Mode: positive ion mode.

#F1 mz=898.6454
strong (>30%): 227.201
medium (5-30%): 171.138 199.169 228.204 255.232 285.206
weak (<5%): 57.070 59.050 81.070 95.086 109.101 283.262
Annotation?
Best ion formula, uncertain: C46H92NO15+. Confidence 0.68. Retention time: 9.2 min.
Annotated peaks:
  m/z 171.138 C10H19O2+
  m/z 199.169 C12H23O2+
  m/z 227.201 C14H27O2+
  m/z 255.232 C16H31O2+
  m/z 283.262 C18H35O2+
  m/z 285.206 C16H29O4+

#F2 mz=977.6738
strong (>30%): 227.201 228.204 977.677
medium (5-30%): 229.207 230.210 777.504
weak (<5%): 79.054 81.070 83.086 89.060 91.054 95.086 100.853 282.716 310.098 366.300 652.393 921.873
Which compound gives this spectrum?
Best ion formula, uncertain: C50H98NaO16+. Retention time: 9.2 min.

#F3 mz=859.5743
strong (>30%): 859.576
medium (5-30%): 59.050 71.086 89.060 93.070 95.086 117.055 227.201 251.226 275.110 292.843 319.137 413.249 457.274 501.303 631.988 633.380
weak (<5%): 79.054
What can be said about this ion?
Small ions: 117.055 C5H9O3+, 95.086 C7H11+, 93.070 C7H9+, 89.060 C4H9O2+, 79.054 C6H7+, 71.086 C5H11+, 59.050 C3H7O+. Possible markers: 89.060 (polyethylene glycol unit). Retention time: 9.2 min.

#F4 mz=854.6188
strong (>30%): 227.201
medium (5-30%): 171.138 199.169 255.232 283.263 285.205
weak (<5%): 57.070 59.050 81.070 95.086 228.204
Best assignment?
Best ion formula, uncertain: C44H88NO14+. Confidence 0.68. Retention time: 9.2 min.
Annotated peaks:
  m/z 171.138 C10H19O2+
  m/z 199.169 C12H23O2+
  m/z 227.201 C14H27O2+
  m/z 255.232 C16H31O2+
  m/z 283.263 C18H35O2+
  m/z 285.205 C16H29O4+

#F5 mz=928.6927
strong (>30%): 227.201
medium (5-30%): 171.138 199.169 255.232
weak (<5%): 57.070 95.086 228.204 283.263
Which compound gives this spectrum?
Tentatively CCCCCCCCCCCC(=O)OCCOCCOCCOCCOCCOCCOCCOCCOCCOCCOCCOCCOC(=O)CCCCCCCCCCC or a related isomer (C48H94O15, [M+NH4]+). Likely class: Glycerolipids. Confidence 0.54. Retention time: 9.3 min.
Annotated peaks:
  m/z 171.138 C10H19O2+
  m/z 199.169 C12H23O2+
  m/z 227.201 C14H27O2+
  m/z 255.232 C16H31O2+
  m/z 283.263 C18H35O2+
Possible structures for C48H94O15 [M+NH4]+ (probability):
  CCCCCCCCCCCC(=O)OCCOCCOCCOCCOCCOCCOCCOCCOCCOCCOCCOCCOC(=O)CCCCCCCCCCC: 0.54
  CCCCCCCCCCCCCC(=O)OCCOCCOCCOCCOCCOCCOCCOCCOCCOCCOCCOCCOC(=O)CCCCCCCCC (in silico): 0.05
  something else: 0.41

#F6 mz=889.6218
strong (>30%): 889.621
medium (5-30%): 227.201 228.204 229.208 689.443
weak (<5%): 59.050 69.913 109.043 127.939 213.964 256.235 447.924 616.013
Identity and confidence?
Tentatively CCCCCCCCCCCC(=O)OCCOCCOCCOCCOCCOCCOCCOCCOCCOCCOCCOC(=O)CCCCCCCCCCC or a related isomer (C46H90O14, [M+Na]+). Retention time: 9.3 min.

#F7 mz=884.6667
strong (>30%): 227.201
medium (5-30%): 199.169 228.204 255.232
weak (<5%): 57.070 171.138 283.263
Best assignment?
C46H94NO14+; most likely C46H90O14 as [M+NH4]+. No structure assigned. Confidence 0.95. Retention time: 9.3 min.
Annotated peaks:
  m/z 199.169 C12H23O2+
  m/z 227.201 C14H27O2+
  m/z 255.232 C16H31O2+
Possible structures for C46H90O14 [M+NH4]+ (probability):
  CCCCCCCCCCCC(=O)OCCOCCOCCOCCOCCOCCOCCOCCOCCOCCOCCOC(=O)CCCCCCCCCCC: 0.30
  CCCCCCCCCCCCCC(=O)OCCOCCOCCOCCOCCOCCOCCOCCOCCOCCOCCOC(=O)CCCCCCCCC (in silico): 0.08
  something else: 0.62

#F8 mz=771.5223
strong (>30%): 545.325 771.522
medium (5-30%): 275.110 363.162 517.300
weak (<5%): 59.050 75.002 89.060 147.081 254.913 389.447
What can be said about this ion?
Best ion formula, uncertain: C40H76NaO12+. Retention time: 9.3 min.

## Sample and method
Species: Homo sapiens
Mass spectrometer: Q Exactive
Study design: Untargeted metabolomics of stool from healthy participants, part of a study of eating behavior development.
Clinical group: healthy
Extract: ethanol-water (9:1)
Material: stool
Method: C18 RP-UHPLC, Q Exactive, positive mode
Title: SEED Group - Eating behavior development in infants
Tags: Metabolomics
Accession: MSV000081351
